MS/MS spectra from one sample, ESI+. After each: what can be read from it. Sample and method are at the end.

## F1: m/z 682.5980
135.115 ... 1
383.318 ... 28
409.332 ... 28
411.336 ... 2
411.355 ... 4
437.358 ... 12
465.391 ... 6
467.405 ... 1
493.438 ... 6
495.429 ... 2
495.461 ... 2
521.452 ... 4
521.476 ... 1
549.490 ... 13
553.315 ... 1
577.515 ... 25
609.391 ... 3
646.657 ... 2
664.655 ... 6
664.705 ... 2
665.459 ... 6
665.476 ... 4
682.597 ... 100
Composition C41H80NO6+; not identified further. This scan alone may not settle the call. RT = 528 s

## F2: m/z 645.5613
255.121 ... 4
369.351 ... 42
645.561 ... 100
Composition C45H73O2+; not identified further. This scan alone may not settle the call. RT = 541 s

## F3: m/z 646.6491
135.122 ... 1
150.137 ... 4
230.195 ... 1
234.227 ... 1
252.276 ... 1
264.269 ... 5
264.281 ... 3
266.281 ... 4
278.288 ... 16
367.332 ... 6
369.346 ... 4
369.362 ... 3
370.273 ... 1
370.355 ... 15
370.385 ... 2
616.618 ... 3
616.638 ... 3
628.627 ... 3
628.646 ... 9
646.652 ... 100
Composition C43H84NO2+; not identified further. This scan alone may not settle the call. RT = 541 s

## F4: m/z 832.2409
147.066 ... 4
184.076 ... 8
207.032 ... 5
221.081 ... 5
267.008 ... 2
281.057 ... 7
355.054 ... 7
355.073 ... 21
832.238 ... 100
Likely siloxane background ion. RT = 542 s

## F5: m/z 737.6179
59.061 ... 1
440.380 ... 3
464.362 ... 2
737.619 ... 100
Ion formula probably C47H81N2O4+. Another ion of the same compound would help confirm this. RT = 544 s.
Assigned peaks: m/z 59.061 C2H7N2+; m/z 464.362 C27H48N2O4+•; m/z 737.619 C47H81N2O4+ precursor

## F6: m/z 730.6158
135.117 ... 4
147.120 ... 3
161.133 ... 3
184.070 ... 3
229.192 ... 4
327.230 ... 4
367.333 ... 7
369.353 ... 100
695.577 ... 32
Likely the lipid CE 22:6;O (C49H76O3, [M+NH4]+). RT = 549 s.
Assigned peaks: m/z 135.117 C10H15+; m/z 369.353 C27H45+; m/z 695.577 C49H75O2+ (H2O + NH3 lost)

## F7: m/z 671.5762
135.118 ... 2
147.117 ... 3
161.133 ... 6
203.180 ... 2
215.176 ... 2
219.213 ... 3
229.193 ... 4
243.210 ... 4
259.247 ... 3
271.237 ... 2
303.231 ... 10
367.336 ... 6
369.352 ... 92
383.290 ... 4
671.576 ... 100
Likely the lipid CE 20:5 (C47H74O2, [M+H]+). RT = 551 s.
Assigned peaks: m/z 161.133 C12H17+; m/z 367.336 C27H43+; m/z 369.352 C27H45+; m/z 671.576 C47H75O2+ precursor

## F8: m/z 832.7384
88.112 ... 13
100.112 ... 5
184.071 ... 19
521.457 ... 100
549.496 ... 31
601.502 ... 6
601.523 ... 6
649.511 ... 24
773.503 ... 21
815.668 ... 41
Composition C52H98NO6+; not identified further. This scan alone may not settle the call. RT = 562 s

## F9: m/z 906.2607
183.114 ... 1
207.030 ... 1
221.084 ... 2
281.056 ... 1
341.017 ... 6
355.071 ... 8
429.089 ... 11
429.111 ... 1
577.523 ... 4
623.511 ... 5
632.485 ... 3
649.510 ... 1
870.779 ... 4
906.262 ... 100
Likely siloxane background ion. RT = 563 s

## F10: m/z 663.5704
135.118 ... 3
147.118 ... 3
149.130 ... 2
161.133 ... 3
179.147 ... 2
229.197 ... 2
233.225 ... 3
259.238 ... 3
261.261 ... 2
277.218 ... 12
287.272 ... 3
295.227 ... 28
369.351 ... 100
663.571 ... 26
C45H75O3+; most likely C45H74O3 as [M+H]+. No structure assigned. Class: Steroids and steroid derivatives. RT = 567 s.
Chance of each structure for C45H74O3 [M+H]+: CCCCCc1oc(CCCCCCC(=O)OC2CCC3(C)C(=CCC4C3CCC3(C)C(C(C)CCCC(C)C)CCC43)C2)c(C)c1C (0.14); none of these (0.86)
Assigned peaks: m/z 277.218 C18H29O2+; m/z 295.227 C18H31O3+; m/z 369.351 C27H45+; m/z 663.571 C45H75O3+ precursor

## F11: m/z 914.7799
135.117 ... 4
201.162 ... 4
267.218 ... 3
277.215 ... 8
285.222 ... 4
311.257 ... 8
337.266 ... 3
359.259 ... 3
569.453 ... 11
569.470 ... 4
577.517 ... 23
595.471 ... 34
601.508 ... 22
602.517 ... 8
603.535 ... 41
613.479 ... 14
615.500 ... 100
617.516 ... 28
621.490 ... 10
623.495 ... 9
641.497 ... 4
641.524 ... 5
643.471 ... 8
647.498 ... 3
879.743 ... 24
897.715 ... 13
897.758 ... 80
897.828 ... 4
Ion formula probably C57H104NO7+. RT = 568 s.
Assigned peaks: m/z 601.508 C35H69O7+; m/z 602.517 C38H68NO4+; m/z 603.535 C39H71O4+; m/z 615.500 C39H67O5+; m/z 617.516 C39H69O5+; m/z 879.743 C57H99O6+ (H2O + NH3 lost); m/z 897.758 C57H101O7+ (NH3 lost)

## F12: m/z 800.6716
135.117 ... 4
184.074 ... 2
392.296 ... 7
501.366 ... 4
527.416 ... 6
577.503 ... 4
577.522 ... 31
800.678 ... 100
Ion formula probably C50H90NO6+. This scan alone may not settle the call. RT = 577 s.
Assigned peaks: m/z 135.117 C10H15+; m/z 392.296 C27H38NO+; m/z 577.522 C37H69O4+; m/z 800.678 C50H90NO6+ precursor

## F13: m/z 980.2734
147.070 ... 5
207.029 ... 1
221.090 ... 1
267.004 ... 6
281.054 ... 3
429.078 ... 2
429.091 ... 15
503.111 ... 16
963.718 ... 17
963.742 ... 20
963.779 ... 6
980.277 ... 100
Likely siloxane background ion. This scan alone may not settle the call. RT = 581 s

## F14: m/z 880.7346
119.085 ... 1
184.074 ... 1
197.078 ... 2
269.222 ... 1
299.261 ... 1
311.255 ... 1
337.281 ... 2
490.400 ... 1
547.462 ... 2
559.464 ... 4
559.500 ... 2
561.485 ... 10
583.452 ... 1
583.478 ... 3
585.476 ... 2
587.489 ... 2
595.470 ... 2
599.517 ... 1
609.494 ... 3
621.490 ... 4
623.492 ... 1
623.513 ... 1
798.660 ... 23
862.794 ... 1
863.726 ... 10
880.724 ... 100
Ion formula probably C56H98NO6+. RT = 589 s

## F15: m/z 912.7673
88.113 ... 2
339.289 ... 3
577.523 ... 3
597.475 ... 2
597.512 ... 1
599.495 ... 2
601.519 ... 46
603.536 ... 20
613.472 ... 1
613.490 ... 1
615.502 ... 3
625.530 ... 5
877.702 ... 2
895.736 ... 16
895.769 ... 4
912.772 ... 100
Ion formula probably C57H102NO7+. RT = 589 s.
Assigned peaks: m/z 339.289 C21H39O3+; m/z 577.523 C37H69O4+; m/z 597.475 C35H65O7+; m/z 601.519 C39H69O4+; m/z 603.536 C39H71O4+; m/z 615.502 C39H67O5+; m/z 912.772 C57H102NO7+ precursor

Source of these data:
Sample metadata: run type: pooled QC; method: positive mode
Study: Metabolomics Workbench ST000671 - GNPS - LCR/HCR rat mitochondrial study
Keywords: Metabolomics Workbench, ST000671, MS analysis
